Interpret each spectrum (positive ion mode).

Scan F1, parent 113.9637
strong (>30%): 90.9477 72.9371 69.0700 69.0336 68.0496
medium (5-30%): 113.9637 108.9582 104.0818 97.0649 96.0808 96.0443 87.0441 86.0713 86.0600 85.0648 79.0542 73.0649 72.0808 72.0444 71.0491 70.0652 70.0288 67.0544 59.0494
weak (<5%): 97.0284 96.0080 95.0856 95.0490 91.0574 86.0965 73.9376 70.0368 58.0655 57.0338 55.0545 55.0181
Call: No confident formula. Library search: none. Retention 1.3 min.

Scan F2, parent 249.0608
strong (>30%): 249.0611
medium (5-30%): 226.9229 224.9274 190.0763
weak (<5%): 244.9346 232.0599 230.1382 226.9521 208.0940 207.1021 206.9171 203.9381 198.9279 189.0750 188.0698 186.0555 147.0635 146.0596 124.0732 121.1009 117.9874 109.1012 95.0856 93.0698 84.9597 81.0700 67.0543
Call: No confident formula. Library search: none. Retention 1.4 min.

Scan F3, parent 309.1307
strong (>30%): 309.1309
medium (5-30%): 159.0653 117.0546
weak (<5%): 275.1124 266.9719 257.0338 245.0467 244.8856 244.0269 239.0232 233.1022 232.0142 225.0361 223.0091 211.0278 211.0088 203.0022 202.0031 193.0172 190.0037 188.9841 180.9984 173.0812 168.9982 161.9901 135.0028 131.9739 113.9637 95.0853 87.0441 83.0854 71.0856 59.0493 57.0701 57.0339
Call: By mass alone: 159.0653 C7H11O4+, 117.0546 C5H9O3+, 57.0339 C3H5O+. No confident formula. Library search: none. Retention 1.5 min.

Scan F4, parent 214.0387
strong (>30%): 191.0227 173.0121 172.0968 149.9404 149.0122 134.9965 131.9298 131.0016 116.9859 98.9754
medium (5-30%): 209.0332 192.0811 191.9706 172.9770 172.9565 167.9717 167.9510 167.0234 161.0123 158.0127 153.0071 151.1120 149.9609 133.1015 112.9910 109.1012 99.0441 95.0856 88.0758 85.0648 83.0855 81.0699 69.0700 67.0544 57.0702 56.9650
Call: Reads as calcium adduct ion (CaC7H12NO4+). Retention 1.5 min.

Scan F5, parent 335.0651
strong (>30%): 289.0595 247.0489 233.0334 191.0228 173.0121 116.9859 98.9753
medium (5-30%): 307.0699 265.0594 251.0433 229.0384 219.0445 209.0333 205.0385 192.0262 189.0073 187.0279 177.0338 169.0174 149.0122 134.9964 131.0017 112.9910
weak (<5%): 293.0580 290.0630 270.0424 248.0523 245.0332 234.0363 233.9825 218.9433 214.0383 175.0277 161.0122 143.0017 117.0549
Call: Likely metal adduct ion. Retention 1.6 min.

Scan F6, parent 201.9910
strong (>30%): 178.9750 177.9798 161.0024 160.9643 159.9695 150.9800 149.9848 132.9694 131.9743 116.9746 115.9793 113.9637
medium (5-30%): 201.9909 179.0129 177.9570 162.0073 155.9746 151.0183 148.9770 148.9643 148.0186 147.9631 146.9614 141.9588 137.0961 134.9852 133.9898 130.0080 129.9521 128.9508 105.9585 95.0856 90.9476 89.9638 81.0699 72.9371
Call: Likely inorganic or metal-containing ion. Retention 1.7 min.

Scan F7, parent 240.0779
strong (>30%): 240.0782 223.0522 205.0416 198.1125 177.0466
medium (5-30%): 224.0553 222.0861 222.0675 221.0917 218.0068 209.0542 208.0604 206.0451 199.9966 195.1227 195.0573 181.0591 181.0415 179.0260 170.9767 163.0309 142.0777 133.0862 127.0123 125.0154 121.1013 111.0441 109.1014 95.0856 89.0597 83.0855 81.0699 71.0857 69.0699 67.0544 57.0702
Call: Precursor loses NH3 to 223.0522, H2O to 222.0675, H2O + NH3 to 205.0416, CH3NO to 195.0573. Main product ions: 223.0522 C12H12ClO2+, 205.0416 C12H10ClO+. Tentative composition C12H15ClNO2+. Retention 1.8 min.
Possible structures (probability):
  Hydroxynorketamine, NC1(c2ccccc2Cl)CCCC(O)C1=O as [M+H]+, p=22%
  3-[(4-chlorophenyl)methylidene]pentane-2,4-dione, CC(=O)C(=Cc1ccc(Cl)cc1)C(C)=O as [M+NH4]+, p=6%
  not listed, p=72%

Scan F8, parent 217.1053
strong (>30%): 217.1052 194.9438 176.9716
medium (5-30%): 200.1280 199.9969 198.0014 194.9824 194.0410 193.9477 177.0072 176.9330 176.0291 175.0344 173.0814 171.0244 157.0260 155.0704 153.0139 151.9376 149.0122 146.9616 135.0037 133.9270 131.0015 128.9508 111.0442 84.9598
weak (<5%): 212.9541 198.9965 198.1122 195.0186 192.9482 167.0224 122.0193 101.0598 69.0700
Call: By mass alone: 155.0704 C8H11O3+, 111.0442 C6H7O2+, 101.0598 C5H9O2+. No confident formula. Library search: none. Retention 1.9 min.

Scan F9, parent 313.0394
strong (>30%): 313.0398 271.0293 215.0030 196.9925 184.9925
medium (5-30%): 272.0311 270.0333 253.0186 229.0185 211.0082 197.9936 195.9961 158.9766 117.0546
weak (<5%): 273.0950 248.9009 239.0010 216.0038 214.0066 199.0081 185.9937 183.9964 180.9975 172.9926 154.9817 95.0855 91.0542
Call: Reads as iron adduct ion (FeC9H21O6S+). Retention 2.0 min.

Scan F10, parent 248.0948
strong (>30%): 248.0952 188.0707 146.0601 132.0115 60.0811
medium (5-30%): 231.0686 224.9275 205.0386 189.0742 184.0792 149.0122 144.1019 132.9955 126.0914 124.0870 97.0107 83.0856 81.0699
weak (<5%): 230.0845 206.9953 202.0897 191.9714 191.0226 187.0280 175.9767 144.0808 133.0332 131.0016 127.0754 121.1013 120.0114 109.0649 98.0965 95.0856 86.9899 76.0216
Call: Precursor loses NH3 to 231.0686, CH2O2 + H2O to 184.0792. Peaks explained: 132.0115 C4H6NO2S+, 60.0811 C3H10N+. Tentative composition C10H18NO4S+. Likely class: Carboxylic acids and derivatives. Retention 2.0 min.

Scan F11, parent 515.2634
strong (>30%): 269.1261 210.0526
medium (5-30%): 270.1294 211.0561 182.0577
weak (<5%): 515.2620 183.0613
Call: Assigned ions: 269.1261 C14H18N2NaO2+, 210.0526 C11H9NNaO2+. Tentative composition C28H36N4NaO4+. Retention 2.1 min.

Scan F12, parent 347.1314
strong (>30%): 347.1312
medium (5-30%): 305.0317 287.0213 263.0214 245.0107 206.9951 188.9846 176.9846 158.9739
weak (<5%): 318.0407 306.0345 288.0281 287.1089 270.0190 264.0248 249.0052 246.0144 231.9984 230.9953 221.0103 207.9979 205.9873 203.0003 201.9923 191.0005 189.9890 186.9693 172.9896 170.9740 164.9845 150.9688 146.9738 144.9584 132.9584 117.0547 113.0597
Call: By mass alone: 117.0547 C5H9O3+, 113.0597 C6H9O2+. No confident formula. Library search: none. Retention 2.2 min.

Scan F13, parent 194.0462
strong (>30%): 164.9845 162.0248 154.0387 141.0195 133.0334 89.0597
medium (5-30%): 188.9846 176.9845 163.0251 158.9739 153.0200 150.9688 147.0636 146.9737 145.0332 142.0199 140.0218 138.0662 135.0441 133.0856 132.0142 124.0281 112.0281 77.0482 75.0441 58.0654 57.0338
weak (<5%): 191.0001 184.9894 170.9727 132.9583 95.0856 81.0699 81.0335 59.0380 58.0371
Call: Reads as calcium adduct ion (CaC6H13NO2Na+). Retention 2.2 min.

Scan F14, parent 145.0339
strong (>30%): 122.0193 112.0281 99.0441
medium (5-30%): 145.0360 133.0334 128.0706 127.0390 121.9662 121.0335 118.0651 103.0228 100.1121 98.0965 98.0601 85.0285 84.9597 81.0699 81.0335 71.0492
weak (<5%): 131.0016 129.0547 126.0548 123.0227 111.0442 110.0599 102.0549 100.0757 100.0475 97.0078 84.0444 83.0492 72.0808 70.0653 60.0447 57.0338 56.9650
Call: No confident formula. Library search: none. Retention 2.3 min.

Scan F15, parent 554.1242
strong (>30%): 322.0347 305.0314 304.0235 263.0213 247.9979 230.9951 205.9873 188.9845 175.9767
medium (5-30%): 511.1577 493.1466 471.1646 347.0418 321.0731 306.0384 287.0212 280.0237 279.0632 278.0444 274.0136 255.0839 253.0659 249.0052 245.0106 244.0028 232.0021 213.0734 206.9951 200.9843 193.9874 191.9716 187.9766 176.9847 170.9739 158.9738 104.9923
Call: No confident formula. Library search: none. Retention 2.3 min.

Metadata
Species: Baboon
Instrument: Q Exactive
Study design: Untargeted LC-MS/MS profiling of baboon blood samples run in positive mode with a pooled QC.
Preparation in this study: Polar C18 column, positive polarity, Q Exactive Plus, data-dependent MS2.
Material: blood
Method: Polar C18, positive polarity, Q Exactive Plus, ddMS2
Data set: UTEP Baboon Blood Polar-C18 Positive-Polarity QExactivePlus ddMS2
